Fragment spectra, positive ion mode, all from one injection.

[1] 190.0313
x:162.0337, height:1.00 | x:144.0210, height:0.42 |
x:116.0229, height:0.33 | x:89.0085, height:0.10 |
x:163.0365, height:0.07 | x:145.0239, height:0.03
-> Reads as calcium adduct ion (CaC6H13NOCl+). Observed at 1.5 min.

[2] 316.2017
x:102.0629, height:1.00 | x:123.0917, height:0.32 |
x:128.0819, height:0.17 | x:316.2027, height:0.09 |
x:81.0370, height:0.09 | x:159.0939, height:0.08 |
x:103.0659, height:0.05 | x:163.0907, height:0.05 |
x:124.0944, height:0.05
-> Small ions: 128.0819 C5H10N3O+, 123.0917 C7H11N2+. Formula: undetermined. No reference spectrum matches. Observed at 2.4 min.

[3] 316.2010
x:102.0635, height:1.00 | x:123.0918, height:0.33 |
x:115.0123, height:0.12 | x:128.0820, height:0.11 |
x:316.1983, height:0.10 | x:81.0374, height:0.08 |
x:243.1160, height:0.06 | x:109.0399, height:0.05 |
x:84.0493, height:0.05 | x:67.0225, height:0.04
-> Small ions: 128.0820 C5H10N3O+, 123.0918 C7H11N2+, 109.0399 C5H5N2O+. Formula: undetermined. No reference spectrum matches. Observed at 2.4 min.

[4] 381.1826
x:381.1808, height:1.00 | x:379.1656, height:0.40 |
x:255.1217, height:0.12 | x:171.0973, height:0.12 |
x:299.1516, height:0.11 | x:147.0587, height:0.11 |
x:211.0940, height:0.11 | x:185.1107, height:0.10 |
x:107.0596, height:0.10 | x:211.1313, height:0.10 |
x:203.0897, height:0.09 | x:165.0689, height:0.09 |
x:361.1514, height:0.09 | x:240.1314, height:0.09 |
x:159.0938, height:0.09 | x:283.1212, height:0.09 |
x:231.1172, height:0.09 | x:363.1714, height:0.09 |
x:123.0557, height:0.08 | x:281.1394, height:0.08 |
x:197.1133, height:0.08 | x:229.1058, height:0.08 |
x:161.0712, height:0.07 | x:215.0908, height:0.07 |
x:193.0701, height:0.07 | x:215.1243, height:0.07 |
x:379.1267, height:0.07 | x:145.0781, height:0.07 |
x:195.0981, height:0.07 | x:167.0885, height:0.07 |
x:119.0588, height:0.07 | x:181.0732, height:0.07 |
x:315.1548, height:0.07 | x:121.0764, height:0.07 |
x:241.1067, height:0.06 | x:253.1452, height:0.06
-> Tentative composition C22H25N2O4+. This scan alone may not settle the call. Observed at 2.9 min.

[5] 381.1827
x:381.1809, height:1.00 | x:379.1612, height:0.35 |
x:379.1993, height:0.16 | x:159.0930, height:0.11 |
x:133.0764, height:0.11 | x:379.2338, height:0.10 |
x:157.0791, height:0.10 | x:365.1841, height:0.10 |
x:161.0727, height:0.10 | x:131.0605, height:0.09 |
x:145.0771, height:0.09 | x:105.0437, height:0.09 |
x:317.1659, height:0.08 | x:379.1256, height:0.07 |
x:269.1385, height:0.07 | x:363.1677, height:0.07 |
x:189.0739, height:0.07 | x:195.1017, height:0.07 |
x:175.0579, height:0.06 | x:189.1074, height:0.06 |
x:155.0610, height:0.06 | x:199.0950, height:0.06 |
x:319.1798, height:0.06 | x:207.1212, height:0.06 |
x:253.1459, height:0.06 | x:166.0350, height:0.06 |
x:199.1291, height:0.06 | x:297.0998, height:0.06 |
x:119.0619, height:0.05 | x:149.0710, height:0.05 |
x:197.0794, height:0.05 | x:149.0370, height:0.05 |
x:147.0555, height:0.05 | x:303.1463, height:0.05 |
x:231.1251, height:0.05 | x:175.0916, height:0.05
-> Ion formula C22H25N2O4+; adduct and structure open. This scan alone may not settle the call. Observed at 2.9 min.

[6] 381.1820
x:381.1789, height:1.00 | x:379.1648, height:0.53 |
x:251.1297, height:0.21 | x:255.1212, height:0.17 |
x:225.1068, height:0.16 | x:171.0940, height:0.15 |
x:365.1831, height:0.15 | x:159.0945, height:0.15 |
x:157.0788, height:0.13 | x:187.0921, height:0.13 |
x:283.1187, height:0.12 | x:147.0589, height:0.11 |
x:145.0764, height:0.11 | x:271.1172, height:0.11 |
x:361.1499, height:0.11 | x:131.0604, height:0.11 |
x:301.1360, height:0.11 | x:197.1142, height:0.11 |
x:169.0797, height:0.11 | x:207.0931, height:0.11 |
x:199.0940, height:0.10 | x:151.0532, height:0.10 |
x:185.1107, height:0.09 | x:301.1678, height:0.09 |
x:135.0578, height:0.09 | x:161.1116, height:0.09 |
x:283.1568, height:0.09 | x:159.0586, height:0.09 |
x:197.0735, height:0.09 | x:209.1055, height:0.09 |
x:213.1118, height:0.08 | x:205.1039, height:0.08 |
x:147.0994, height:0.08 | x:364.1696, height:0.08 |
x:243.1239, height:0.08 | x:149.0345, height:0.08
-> Tentative composition C22H25N2O4+. This scan alone may not settle the call. Observed at 2.9 min.

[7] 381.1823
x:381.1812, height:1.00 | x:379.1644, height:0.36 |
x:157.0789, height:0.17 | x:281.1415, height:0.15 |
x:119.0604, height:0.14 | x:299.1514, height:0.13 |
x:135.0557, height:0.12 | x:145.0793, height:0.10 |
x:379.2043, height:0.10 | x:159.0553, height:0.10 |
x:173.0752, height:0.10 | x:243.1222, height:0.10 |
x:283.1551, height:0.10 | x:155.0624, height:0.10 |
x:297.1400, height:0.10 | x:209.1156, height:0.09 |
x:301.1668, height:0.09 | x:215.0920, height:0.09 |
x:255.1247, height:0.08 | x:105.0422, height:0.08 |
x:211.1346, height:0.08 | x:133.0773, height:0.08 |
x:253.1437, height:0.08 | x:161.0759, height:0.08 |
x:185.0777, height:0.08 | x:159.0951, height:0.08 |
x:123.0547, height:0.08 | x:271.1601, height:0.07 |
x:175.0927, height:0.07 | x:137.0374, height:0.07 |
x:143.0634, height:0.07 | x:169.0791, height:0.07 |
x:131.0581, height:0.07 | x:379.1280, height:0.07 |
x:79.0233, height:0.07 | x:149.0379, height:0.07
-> Tentative composition C22H25N2O4+. This scan alone may not settle the call. Observed at 2.9 min.

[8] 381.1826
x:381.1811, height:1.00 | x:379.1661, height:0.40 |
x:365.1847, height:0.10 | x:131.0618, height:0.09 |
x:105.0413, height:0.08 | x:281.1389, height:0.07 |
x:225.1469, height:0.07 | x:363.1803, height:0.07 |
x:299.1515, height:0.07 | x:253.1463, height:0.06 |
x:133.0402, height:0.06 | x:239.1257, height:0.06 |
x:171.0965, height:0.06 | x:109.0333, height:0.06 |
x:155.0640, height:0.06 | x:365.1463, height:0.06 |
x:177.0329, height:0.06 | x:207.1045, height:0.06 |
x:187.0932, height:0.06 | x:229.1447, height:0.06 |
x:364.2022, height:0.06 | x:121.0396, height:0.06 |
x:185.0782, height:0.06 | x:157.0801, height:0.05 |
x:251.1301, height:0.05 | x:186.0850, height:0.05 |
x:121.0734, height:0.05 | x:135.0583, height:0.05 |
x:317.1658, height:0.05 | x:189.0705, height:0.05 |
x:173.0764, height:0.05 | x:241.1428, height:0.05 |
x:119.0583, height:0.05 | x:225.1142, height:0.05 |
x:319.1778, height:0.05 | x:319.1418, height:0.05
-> Tentative composition C22H25N2O4+. This scan alone may not settle the call. Observed at 3.0 min.

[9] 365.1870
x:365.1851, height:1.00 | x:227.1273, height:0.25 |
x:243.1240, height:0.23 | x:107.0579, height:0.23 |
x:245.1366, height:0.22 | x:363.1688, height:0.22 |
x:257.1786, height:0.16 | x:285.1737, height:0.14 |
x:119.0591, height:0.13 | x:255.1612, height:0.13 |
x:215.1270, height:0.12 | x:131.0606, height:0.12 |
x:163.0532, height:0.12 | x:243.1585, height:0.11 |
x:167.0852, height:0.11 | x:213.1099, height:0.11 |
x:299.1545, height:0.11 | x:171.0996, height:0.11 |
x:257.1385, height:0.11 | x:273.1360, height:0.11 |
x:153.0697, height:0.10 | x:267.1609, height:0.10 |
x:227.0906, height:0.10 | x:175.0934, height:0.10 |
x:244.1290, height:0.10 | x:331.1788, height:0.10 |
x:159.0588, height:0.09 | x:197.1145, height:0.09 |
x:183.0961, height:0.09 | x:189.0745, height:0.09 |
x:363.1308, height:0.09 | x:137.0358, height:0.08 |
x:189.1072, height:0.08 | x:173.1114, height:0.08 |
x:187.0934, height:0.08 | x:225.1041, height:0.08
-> Tentative composition C22H25N2O3+. This scan alone may not settle the call. Observed at 3.1 min.

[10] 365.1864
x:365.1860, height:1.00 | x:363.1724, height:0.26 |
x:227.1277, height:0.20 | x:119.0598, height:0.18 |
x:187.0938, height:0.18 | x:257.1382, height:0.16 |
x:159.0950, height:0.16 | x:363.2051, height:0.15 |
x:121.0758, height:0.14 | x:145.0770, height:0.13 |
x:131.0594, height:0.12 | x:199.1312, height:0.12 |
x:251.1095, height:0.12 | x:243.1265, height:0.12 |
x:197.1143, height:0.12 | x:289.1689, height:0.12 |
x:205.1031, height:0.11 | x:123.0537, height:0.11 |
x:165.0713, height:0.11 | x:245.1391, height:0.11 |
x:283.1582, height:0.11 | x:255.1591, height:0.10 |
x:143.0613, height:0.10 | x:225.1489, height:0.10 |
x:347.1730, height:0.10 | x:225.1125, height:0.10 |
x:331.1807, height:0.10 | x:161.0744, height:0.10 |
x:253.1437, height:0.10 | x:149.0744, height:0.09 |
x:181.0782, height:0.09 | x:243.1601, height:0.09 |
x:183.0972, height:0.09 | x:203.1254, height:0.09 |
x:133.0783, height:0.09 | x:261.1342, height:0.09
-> Ion C22H25N2O3+, likely [M+H]+ of C22H24N2O3; structure open. Observed at 3.2 min.

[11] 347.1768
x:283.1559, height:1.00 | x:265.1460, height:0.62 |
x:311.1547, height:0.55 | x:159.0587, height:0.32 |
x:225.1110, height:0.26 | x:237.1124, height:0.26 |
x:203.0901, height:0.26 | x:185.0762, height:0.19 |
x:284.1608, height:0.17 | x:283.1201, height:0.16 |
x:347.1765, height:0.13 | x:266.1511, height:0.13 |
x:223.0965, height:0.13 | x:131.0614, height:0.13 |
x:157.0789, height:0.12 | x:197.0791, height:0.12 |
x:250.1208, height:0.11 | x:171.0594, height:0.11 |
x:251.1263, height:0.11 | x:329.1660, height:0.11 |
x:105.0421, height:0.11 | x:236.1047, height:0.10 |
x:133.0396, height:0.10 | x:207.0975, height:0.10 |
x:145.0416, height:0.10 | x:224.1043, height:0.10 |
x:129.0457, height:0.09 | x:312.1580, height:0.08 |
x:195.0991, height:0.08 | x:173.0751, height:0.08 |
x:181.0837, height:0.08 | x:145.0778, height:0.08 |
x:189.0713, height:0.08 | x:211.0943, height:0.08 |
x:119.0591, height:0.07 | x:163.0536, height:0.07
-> Losses from the precursor: H2O to 329.1660, 2 H2O to 311.1547. Formula: undetermined. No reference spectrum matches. Observed at 3.2 min.

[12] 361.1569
x:217.0697, height:1.00 | x:297.1360, height:0.82, assignment:C18H19NO3+• |
x:251.1284, height:0.59, assignment:C14H19O4+ | x:361.1538, height:0.31, assignment:C19H22FN2O4+ precursor |
x:315.1491, height:0.28 | x:209.0789, height:0.22 |
x:185.0779, height:0.18 | x:299.1519, height:0.18 |
x:159.0959, height:0.17 | x:177.0349, height:0.17, assignment:C10H6FO2+ |
x:145.0790, height:0.16 | x:209.1162, height:0.15, assignment:C12H17O3+ |
x:241.1420, height:0.14 | x:145.0400, height:0.14 |
x:224.1016, height:0.13 | x:279.1250, height:0.13, assignment:C18H17NO2+• |
x:227.1287, height:0.13, assignment:C12H19O4+ | x:197.1175, height:0.13 |
x:269.1409, height:0.12, assignment:C17H19NO2+• | x:131.0612, height:0.12 |
x:271.1567, height:0.12, assignment:C17H21NO2+• | x:298.1391, height:0.11 |
x:157.0780, height:0.11, assignment:C7H10FN2O+ | x:233.1158, height:0.11 |
x:223.1311, height:0.10 | x:191.0867, height:0.10, assignment:C12H12FO+ |
x:229.0712, height:0.10 | x:171.0613, height:0.10, assignment:C12H8F+ |
x:171.0983, height:0.10 | x:181.0818, height:0.10 |
x:183.0969, height:0.09 | x:243.0853, height:0.09 |
x:317.1600, height:0.09 | x:343.1433, height:0.09 |
x:161.0387, height:0.09 | x:227.0885, height:0.09
-> Ion C19H22FN2O4+, likely [M+H]+ of C19H21FN2O4; structure open. This scan alone may not settle the call. Observed at 3.3 min.
Possible structures for C19H21FN2O4 [M+H]+ (probability): nadifloxacin, CC1CCc2c(N3CCC(O)CC3)c(F)cc3c(=O)c(C(=O)O)cn1c23, p=25%; CC1C(=O)Cc2c(N3CCC(O)CC3)c(F)cc3c2N1C=CC3C(=O)O, p=5%; not listed, p=70%

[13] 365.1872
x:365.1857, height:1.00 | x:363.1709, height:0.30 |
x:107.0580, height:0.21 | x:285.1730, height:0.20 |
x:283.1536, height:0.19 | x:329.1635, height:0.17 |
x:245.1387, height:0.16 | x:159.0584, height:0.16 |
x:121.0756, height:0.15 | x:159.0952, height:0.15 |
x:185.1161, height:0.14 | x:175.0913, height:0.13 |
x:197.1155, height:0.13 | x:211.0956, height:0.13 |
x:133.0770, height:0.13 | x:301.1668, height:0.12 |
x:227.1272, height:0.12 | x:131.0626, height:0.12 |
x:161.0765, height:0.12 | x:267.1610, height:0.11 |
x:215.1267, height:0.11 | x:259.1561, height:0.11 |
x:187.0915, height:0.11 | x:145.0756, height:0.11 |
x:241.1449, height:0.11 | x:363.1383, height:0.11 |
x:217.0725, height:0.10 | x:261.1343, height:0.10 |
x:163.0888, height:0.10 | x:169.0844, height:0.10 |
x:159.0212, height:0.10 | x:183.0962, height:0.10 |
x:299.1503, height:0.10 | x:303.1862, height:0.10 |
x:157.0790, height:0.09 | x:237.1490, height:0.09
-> Tentative composition C22H25N2O3+. This scan alone may not settle the call. Observed at 3.3 min.

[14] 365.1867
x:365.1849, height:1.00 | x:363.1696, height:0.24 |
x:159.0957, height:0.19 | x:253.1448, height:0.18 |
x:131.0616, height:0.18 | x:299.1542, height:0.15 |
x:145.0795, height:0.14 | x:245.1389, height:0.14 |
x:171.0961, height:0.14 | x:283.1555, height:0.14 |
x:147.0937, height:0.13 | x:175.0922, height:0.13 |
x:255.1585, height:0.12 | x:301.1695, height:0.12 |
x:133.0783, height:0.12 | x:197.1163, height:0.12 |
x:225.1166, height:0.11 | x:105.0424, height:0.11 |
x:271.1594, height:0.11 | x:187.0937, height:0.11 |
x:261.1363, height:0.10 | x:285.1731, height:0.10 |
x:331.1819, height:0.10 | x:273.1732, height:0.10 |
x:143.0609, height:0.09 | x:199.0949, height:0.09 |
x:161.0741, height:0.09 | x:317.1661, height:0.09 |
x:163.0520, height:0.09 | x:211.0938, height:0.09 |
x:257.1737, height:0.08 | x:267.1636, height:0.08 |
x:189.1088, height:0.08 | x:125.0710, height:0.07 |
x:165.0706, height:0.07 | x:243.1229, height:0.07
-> Ion C22H25N2O3+, likely [M+H]+ of C22H24N2O3; structure open. Observed at 3.3 min.

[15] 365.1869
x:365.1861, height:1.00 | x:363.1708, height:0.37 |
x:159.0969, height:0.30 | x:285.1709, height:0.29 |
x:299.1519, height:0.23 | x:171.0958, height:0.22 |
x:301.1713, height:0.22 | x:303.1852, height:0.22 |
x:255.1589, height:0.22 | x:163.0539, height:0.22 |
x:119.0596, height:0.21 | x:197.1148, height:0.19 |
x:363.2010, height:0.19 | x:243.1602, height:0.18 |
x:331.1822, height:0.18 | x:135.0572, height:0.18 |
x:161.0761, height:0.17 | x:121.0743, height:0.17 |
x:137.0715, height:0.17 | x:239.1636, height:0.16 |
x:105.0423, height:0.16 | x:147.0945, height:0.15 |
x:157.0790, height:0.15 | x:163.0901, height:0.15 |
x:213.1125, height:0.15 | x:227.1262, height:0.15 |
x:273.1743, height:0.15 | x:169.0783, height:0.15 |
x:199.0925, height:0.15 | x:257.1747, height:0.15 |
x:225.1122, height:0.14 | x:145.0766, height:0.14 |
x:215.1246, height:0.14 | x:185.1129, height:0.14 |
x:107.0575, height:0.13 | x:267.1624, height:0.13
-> Tentative composition C22H25N2O3+. Observed at 3.4 min.

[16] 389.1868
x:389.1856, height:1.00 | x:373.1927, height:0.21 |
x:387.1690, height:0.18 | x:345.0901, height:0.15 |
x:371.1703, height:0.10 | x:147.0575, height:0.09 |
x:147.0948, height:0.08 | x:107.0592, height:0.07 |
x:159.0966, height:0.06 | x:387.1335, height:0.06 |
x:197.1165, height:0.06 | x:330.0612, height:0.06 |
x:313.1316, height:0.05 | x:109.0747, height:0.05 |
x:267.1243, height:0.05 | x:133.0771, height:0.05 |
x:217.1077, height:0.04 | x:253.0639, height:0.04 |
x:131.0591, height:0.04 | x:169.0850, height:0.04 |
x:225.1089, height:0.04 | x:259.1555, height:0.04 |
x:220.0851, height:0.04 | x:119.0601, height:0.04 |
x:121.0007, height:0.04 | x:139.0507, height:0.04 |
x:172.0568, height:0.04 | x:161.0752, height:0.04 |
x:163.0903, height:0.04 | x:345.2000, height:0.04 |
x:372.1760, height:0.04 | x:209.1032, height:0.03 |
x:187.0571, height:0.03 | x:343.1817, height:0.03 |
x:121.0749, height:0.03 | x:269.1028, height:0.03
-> Tentative composition C24H25N2O3+. Observed at 3.4 min.

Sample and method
Organism: Trachymyrmex septentrionalis and its fungal garden
Instrument: impact HD
Run details: material: fungus garden; extract: dichloromethane:methanol 2:1; latitude and longitude as deposited: 39.78 N, 74.63 W
Dataset: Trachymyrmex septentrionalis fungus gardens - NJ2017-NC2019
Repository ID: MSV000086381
